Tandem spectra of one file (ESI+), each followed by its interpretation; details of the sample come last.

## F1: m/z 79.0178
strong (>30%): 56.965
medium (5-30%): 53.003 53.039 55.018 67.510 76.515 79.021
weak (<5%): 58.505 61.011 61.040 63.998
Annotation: The ion is C5H3O+. May be an in-source fragment. Some main peaks are unassigned, so the spectrum may be mixed. Eluted at 156 s.

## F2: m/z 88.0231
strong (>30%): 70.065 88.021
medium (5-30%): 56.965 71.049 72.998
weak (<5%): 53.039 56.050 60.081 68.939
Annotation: By mass alone: 56.050 C3H6N+. Formula: undetermined. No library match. Eluted at 156 s.

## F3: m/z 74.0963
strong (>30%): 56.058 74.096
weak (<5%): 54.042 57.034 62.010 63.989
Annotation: The ion is C4H12N+. Eluted at 157 s.

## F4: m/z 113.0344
strong (>30%): 113.034 [C4H5N2O2+ precursor]
medium (5-30%): 70.029 [C3H4NO+ (HNCO lost)] 96.008 [C4H2NO2+ (NH3 lost)]
weak (<5%): 71.929 71.940 95.013 95.024 [C4H3N2O+ (H2O lost)]
Annotation: [M+H]+ of C4H4N2O2, probably Uracil, O=c1cc[nH]c(=O)[nH]1. Class: Diazines. Estimated probability 0.79. Eluted at 157 s.
Ranked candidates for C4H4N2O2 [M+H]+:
- 79% Uracil, O=c1cc[nH]c(=O)[nH]1
- 21% other

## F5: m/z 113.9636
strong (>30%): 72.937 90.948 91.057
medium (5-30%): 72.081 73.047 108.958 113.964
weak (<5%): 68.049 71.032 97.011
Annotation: Probably not a sample metabolite as such: iron adduct ion, FeC2H4NO+. Estimated probability 0.97. Eluted at 158 s.

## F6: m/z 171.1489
strong (>30%): 89.071 [C3H9N2O+ (C6H10 lost)] 125.071 171.149 [C9H19N2O+ precursor]
medium (5-30%): 70.065 [C4H8N+] 72.044 [C3H6NO+ (C6H13N lost)] 116.966 142.982
weak (<5%): 55.054 83.085 [C6H11+ (C3H8N2O lost)] 84.044 114.055 126.055 141.971 143.082
Annotation: C9H19N2O+; most likely C9H18N2O as [M+H]+. No structure assigned. A better scan would help confirm this. Estimated probability 0.92. Eluted at 158 s.
Ranked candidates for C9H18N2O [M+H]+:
- 11% 3-Cyclohexyl-1,1-dimethylurea, CN(C)C(=O)NC1CCCCC1
- 89% other

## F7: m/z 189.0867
strong (>30%): 126.091 130.050 [C5H8NO3+ (C2H5NO lost)]
medium (5-30%): 84.044 [C4H6NO+] 84.081 [C5H10N+] 142.982 143.118 172.060 [C7H10NO4+ (NH3 lost)]
weak (<5%): 77.064 116.965 129.066 [C5H9N2O2+ (C2H4O2 lost)] 137.829 147.076 [C5H11N2O3+ (C2H2O lost)] 160.973 170.976 171.077
Annotation: C7H13N2O4+; most likely C7H12N2O4 as [M+H]+. No structure assigned. A better scan would help confirm this. Estimated probability 0.76. Eluted at 159 s.

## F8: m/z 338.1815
strong (>30%): 338.182 [C15H24N5O4+ precursor]
medium (5-30%): 70.065 [C4H8N+] 136.076 [C8H10NO+] 158.092 [C6H12N3O2+] 175.119 [C6H15N4O2+] 206.092 [C10H12N3O2+] 321.155 [C15H21N4O4+ (NH3 lost)]
weak (<5%): 60.056 84.044 112.087 [C5H10N3+] 113.071 114.103 115.086 [C5H11N2O+] 116.071 [C5H10NO2+] 129.102 140.082 157.108 [C6H13N4O+] 169.061 261.123 276.134 278.149 [C14H20N3O3+ (CH4N2O lost)] 279.133 [C14H19N2O4+ (CH5N3 lost)] 303.145 [C15H19N4O3+ (H2O + NH3 lost)] 304.129 320.170
Annotation: [M+H]+ of C15H23N5O4; probably Kyotorphin, N=C(N)NCCCC(NC(=O)C(N)Cc1ccc(O)cc1)C(=O)O or a near isomer. Class: Carboxylic acids and derivatives. Estimated probability 0.79. Eluted at 162 s.
Ranked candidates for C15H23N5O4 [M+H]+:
- 79% Kyotorphin, N=C(N)NCCCC(NC(=O)C(N)Cc1ccc(O)cc1)C(=O)O
- 21% other

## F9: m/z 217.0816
strong (>30%): 84.044 [C4H6NO+] 106.050 [C3H8NO3+]
medium (5-30%): 60.045 [C2H6NO+] 126.055 [C6H8NO2+ (C2H5NO3 lost)] 158.082 [C7H12NO3+ (CHNO2 lost)] 171.077 [C7H11N2O3+ (CH2O2 lost)] 173.108 199.071 [C8H11N2O4+ (H2O lost)] 217.081 [C8H13N2O5+ precursor]
weak (<5%): 70.065 88.039 116.034 154.049 157.097 200.104
Annotation: Tentatively O=C1CCC(C(=O)NC(CO)C(=O)O)N1 or a related isomer (C8H12N2O5, [M+H]+). Class: Carboxylic acids and derivatives. Estimated probability 0.52. Eluted at 163 s.
Ranked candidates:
- 52% O=C1CCC(C(=O)NC(CO)C(=O)O)N1 as [M+H]+
- 9% H-glu-ser-oh, NC(CCC(=O)O)C(=O)NC(CO)C(=O)O as [M+H-H2O]+
- 39% other

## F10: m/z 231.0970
strong (>30%): 116.070 [C5H10NO2+] 171.076 [C7H11N2O3+ (C2H4O2 lost)] 196.060 [C9H10NO4+ (H2O + NH3 lost)] 231.097 [C9H15N2O5+ precursor]
medium (5-30%): 70.065 [C4H8N+] 88.039 [C3H6NO2+] 185.092 [C8H13N2O3+ (CH2O2 lost)] 213.087 [C9H13N2O4+ (H2O lost)] 214.071 [C9H12NO5+ (NH3 lost)]
weak (<5%): 60.925 89.902 102.972 110.907 195.076 [C9H11N2O3+ (2 H2O lost)]
Annotation: [M+H]+ of C9H14N2O5; probably Aspartyl-proline, NC(CC(=O)O)C(=O)N1CCCC1C(=O)O or a near isomer. Class: Carboxylic acids and derivatives. Estimated probability 0.71. Eluted at 164 s.
Ranked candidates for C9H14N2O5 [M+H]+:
- 71% Aspartyl-proline, NC(CC(=O)O)C(=O)N1CCCC1C(=O)O
- 29% other

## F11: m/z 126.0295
strong (>30%): 55.029 [C2H3N2+ (C2HNO2 lost)] 98.035 [C3H4N3O+ (CO lost)] 126.030 [C4H4N3O2+ precursor]
medium (5-30%): 70.040 80.049 84.044 84.960
weak (<5%): 56.050 56.965 70.065 80.024 82.065 84.040 84.081 97.076 98.060 98.096 99.019 [C3H3N2O2+ (HCN lost)] 102.948 102.970 107.950 108.019 [C4H2N3O+ (H2O lost)] 108.044 109.003 120.981
Annotation: C4H4N3O2+; most likely C4H3N3O2 as [M+H]+. No structure assigned. A better scan would help confirm this. Estimated probability 0.92. Eluted at 165 s.
Ranked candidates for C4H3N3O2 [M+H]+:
- 10% 5-iminopyrimidine-2,4-dione, N=C1C=NC(=O)NC1=O
- 3% NC1=NC(=O)C(=O)N=C1 (in silico)
- 3% O=c1[nH]c2conc2[nH]1 (in silico)
- 3% 4,6-dihydroimidazo[4,5-d][1,3]oxazol-5-one, O=c1[nH]c2ncoc2[nH]1
- 81% other

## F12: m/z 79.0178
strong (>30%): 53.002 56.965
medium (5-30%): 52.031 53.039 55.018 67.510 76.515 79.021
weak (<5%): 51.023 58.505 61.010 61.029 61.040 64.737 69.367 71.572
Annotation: The ion is C5H3O+. This ion alone may not settle the call. Eluted at 166 s.

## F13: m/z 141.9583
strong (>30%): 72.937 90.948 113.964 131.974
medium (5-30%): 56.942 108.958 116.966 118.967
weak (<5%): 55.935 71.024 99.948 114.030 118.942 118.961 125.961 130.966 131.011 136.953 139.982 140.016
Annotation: Reads as inorganic or metal-containing ion. Estimated probability 0.80. Eluted at 167 s.

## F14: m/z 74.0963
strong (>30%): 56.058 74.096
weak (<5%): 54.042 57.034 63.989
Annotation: The ion is C4H12N+. Eluted at 168 s.

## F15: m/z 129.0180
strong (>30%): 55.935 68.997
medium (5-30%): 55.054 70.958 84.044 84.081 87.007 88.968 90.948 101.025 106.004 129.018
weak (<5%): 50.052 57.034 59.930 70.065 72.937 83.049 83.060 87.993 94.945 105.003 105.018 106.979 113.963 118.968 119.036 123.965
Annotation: Reads as inorganic or metal-containing ion. Estimated probability 0.80. Eluted at 169 s.

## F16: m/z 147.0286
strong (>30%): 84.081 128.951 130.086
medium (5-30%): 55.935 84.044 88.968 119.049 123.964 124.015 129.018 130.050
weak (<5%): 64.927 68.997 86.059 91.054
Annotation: Neutral losses: H2O to 129.018. By mass alone: 129.018 C5H5O4+, 84.044 C4H6NO+. Formula: undetermined. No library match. Eluted at 169 s.

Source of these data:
Species: Homo sapiens
Material: saliva
Method: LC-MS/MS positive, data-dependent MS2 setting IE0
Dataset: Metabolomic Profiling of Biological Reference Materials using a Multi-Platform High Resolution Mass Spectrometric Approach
